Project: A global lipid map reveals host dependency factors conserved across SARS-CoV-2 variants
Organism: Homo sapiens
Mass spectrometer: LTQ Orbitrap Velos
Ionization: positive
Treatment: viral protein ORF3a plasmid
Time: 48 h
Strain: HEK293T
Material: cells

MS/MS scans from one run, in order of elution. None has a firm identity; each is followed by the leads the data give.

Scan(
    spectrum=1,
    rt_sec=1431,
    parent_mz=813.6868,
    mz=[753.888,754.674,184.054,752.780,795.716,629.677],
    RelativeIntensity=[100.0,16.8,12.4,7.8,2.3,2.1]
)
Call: Best ion formula, uncertain: C47H94N2O6P+. A better scan would help confirm this. Much of the strong signal is not assigned to this ion.

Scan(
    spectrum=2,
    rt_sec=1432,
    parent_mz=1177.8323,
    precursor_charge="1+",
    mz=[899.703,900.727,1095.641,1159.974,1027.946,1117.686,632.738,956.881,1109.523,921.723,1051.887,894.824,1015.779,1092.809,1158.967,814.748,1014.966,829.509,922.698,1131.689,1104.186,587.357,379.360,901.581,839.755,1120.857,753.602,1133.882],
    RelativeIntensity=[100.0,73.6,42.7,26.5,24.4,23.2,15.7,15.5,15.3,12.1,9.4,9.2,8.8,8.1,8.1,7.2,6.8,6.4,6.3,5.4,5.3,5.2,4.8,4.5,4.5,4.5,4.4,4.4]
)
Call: Best ion formula, uncertain: C62H117N2O18+. Another ion of the same compound would help confirm this.

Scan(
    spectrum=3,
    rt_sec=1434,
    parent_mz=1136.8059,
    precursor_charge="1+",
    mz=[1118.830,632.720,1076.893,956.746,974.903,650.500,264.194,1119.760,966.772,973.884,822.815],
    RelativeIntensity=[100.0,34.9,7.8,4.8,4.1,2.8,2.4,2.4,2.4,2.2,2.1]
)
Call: Best ion formula, uncertain: C60H114NO18+. A better scan would help confirm this. Much of the strong signal is not assigned to this ion.

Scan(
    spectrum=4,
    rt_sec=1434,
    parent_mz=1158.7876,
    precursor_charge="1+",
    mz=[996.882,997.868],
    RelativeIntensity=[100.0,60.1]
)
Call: Best ion formula, uncertain: C60H113NNaO18+. Another ion of the same compound would help confirm this.

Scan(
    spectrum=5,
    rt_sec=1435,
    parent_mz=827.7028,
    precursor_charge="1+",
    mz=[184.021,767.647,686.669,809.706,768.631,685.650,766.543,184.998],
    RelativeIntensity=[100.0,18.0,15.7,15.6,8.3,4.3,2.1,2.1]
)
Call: Best ion formula, uncertain: C48H96N2O6P+. A better scan would help confirm this. Much of the strong signal is not assigned to this ion.

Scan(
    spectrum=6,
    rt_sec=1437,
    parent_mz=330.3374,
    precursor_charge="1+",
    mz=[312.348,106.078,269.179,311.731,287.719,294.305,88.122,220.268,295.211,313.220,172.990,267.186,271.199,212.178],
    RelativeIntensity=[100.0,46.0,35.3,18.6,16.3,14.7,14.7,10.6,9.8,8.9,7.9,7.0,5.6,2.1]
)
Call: Best ion formula, uncertain: C20H44NO2+. Much of the strong signal is not assigned to this ion.

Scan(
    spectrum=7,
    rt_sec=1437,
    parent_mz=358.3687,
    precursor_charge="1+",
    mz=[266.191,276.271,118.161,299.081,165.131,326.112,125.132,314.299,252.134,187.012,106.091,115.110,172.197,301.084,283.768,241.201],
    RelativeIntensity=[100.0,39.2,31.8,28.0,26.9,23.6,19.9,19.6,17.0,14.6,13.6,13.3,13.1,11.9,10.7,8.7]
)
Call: Best ion formula, uncertain: C22H48NO2+. Much of the strong signal is not assigned to this ion.

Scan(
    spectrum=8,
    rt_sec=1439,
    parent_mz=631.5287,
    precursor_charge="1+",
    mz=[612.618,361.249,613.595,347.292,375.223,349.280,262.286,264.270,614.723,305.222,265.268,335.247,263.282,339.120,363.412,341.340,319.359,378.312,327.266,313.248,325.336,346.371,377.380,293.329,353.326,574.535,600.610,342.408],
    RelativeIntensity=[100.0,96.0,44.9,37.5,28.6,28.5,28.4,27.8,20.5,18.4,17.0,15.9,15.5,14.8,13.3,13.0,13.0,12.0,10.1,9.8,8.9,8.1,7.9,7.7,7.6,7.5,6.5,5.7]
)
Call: Best ion formula, uncertain: C38H72NaO5+. Another ion of the same compound would help confirm this.

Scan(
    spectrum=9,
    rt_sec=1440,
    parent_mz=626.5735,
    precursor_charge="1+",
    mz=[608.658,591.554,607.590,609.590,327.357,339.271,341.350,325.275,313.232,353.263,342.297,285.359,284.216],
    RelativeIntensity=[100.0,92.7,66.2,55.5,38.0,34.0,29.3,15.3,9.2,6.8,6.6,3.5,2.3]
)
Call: Best ion formula, uncertain: C38H76NO5+. A better scan would help confirm this. Much of the strong signal is not assigned to this ion.

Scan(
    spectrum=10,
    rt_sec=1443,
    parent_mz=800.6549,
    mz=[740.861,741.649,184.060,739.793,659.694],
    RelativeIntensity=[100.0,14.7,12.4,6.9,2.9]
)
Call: Best ion formula, uncertain: C46H91NO7P+. A better scan would help confirm this. Much of the strong signal is not assigned to this ion.

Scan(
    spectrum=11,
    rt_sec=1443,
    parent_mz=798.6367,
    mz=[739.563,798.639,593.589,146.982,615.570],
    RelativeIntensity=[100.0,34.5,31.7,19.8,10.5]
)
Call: Probably PC O-36:0, C44H90NO7P, as [M+Na]+.
Peak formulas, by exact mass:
146.982: C2H5NaO4P+
593.589: C39H77O3+
615.570: C39H76NaO3+ loss of C5H14NO4P
739.563: C41H81NaO7P+ loss of C3H9N
798.639: C44H90NNaO7P+ (precursor)

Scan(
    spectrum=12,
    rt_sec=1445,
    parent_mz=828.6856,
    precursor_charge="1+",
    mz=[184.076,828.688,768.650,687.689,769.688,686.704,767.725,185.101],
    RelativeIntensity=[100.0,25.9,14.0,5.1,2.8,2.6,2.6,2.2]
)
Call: C48H95NO7P+; most likely C48H94NO7P as [M+H]+. No structure assigned.
Peak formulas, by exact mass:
184.076: C12H10NO+
828.688: C48H95NO7P+ (precursor)

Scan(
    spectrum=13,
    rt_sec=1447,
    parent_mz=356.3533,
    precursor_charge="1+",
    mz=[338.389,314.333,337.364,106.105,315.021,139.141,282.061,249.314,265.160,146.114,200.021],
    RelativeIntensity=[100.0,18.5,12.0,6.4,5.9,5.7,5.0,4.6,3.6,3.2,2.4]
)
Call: The ion is C22H46NO2+. Much of the strong signal is not assigned to this ion.

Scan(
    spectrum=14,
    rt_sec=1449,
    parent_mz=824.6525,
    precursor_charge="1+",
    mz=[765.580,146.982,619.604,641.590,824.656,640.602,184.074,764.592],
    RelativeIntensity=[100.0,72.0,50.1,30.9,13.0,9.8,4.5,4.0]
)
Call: Best ion formula, uncertain: C46H92NNaO7P+. Class: Glycerophospholipids.
Peak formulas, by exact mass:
146.982: C2H5NaO4P+
619.604: C41H79O3+
640.602: C41H79NNaO2+ loss of C5H13O5P
641.590: C43H77O3+ loss of C3H15NNaO4P
765.580: C43H83NaO7P+ loss of C3H9N
824.656: C46H92NNaO7P+ (precursor)

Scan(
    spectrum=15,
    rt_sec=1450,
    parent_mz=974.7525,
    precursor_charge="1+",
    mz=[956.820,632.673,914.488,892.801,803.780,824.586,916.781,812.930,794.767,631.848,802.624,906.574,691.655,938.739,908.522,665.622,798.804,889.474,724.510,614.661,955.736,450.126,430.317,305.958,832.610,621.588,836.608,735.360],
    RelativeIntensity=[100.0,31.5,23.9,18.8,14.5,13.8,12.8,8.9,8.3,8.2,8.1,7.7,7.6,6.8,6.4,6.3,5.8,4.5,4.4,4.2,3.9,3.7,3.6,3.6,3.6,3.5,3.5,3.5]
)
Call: Best ion formula, uncertain: C54H104NO13+. A better scan would help confirm this. Much of the strong signal is not assigned to this ion.

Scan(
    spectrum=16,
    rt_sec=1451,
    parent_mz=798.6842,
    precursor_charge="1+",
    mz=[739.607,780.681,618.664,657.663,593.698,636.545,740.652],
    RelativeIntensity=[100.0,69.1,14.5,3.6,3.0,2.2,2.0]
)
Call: Best ion formula, uncertain: C47H92NO8+. A better scan would help confirm this.

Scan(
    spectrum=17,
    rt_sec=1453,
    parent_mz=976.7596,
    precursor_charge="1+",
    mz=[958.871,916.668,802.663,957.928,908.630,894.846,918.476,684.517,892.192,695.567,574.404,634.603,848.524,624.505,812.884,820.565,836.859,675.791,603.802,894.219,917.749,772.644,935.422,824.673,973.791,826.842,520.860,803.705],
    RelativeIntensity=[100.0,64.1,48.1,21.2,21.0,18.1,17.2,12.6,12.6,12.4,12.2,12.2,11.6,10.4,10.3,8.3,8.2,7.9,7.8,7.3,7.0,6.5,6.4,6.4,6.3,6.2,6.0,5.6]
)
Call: Best ion formula, uncertain: C54H104NO13+. The selected precursor is its M+2 isotope peak.

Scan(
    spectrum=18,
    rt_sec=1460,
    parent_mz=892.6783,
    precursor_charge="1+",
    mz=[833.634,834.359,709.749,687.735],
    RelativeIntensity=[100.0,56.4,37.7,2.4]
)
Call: The ion is C50H96NNaO8P+. A better scan would help confirm this.

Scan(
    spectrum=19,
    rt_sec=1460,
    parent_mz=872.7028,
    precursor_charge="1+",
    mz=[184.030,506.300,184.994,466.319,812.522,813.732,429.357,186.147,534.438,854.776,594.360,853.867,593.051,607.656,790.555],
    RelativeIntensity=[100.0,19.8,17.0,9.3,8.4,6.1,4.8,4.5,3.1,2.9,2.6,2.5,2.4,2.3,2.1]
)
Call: Best ion formula, uncertain: C50H97NO8P+. The selected precursor is its M+2 isotope peak.
